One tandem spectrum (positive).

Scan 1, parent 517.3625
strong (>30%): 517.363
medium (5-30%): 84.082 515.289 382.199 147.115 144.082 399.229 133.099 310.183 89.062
Tentative composition C30H49N2O5+. Eluted at 181 s.

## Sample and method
Species: Homo sapiens
Acquired on: maXis
Study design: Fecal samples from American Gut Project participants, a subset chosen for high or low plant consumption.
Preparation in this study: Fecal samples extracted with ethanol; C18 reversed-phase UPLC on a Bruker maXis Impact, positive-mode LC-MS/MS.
Material: feces
Extract: ethanol
Method: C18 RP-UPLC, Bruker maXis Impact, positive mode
Study: AGP high/low plant consumption subset
